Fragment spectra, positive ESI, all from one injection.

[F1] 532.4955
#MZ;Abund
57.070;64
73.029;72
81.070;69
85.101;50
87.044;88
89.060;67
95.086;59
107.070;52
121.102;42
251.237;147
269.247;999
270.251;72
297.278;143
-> Low-mass fragments fit 107.070 C4H11O3+, 95.086 C7H11+, 89.060 C4H9O2+, 87.044 C4H7O2+, 85.101 C6H13+, 81.070 C6H9+, 73.029 C3H5O2+, 57.070 C4H9+. Formula candidates: C31H66NO5+ 0.33. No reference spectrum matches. Observed at 6.7 min.

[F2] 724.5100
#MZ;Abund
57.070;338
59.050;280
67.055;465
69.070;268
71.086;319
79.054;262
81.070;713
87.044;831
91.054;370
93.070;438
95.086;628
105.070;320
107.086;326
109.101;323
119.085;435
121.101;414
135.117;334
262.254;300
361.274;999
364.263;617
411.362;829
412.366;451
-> Low-mass fragments fit 135.117 C10H15+, 119.085 C9H11+, 109.101 C8H13+, 107.086 C8H11+, 105.070 C8H9+, 95.086 C7H11+, 93.070 C7H9+, 91.054 C7H7+, 87.044 C4H7O2+, 81.070 C6H9+, 79.054 C6H7+, 71.086 C5H11+, 69.070 C5H9+, 67.055 C5H7+, 59.050 C3H7O+, 57.070 C4H9+. No confident formula. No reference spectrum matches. Observed at 6.8 min.

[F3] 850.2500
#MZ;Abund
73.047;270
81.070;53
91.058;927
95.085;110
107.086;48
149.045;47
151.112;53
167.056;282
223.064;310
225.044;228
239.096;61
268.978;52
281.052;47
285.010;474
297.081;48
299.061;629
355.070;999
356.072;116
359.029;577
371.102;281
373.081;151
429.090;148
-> Likely siloxane background ion. Observed at 6.8 min.

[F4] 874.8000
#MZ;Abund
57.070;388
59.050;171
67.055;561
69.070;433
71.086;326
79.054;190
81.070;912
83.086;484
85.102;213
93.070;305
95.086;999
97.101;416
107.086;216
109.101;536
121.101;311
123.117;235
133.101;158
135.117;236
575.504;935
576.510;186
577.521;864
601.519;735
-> Low-mass fragments fit 135.117 C10H15+, 123.117 C9H15+, 109.101 C8H13+, 107.086 C8H11+, 97.101 C7H13+, 95.086 C7H11+, 93.070 C7H9+, 85.102 C6H13+, 83.086 C6H11+, 81.070 C6H9+, 79.054 C6H7+, 71.086 C5H11+, 69.070 C5H9+, 67.055 C5H7+, 59.050 C3H7O+, 57.070 C4H9+. No confident formula. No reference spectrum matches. Observed at 6.8 min.

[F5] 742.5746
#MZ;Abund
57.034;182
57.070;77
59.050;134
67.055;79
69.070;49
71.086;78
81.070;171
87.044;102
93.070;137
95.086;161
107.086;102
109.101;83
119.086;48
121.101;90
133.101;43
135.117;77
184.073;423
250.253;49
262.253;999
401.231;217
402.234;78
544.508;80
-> Probably PC O-34:3, C42H80NO7P, as [M+H]+. This scan alone may not settle the call. Observed at 6.8 min.
Assigned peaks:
- 544.508 C36H66NO2+
- 262.253 C18H32N+
- 250.253 C17H32N+
- 184.073 C5H15NO4P+
- 135.117 C10H15+
- 119.086 C9H11+
- 109.101 C8H13+
- 107.086 C8H11+
- 95.086 C7H11+
- 93.070 C7H9+
- 87.044 C4H7O2+
- 81.070 C6H9+
- 71.086 C5H11+
- 69.070 C5H9+
- 67.055 C5H7+
- 59.050 C3H7O+
- 57.070 C4H9+
- 57.034 C3H5O+

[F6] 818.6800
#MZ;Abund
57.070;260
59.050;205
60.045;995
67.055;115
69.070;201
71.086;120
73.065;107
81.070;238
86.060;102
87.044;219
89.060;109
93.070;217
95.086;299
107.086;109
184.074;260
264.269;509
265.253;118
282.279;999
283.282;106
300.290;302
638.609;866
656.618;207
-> Low-mass fragments fit 107.086 C8H11+, 95.086 C7H11+, 93.070 C7H9+, 89.060 C4H9O2+, 87.044 C4H7O2+, 86.060 C4H8NO+, 81.070 C6H9+, 73.065 C4H9O+, 71.086 C5H11+, 69.070 C5H9+, 67.055 C5H7+, 60.045 C2H6NO+, 59.050 C3H7O+, 57.070 C4H9+. No confident formula. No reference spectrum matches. Observed at 6.8 min.

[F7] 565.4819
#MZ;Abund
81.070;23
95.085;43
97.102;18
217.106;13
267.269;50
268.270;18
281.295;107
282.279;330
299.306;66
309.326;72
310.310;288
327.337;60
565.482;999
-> Low-mass fragments fit 97.102 C7H13+, 95.085 C7H11+, 81.070 C6H9+. No confident formula. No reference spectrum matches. Observed at 6.8 min.

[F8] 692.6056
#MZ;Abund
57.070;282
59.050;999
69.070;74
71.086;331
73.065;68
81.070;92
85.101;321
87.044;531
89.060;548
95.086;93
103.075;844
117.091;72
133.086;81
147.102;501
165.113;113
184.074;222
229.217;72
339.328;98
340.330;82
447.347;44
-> Low-mass fragments fit 117.091 C6H13O2+, 95.086 C7H11+, 89.060 C4H9O2+, 87.044 C4H7O2+, 85.101 C6H13+, 81.070 C6H9+, 73.065 C4H9O+, 71.086 C5H11+, 69.070 C5H9+, 59.050 C3H7O+, 57.070 C4H9+. Formula candidates: C39H82NO8+ 0.47. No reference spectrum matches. Observed at 6.8 min.

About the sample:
Source: Homo sapiens
Acquired on: Q Exactive
Extract: ethanol-water (9:1)
Method: C18 positive ESI, Q Exactive
Material: arm skin
Clinical group: healthy
Dataset: Amerindians UrbanizationGradient
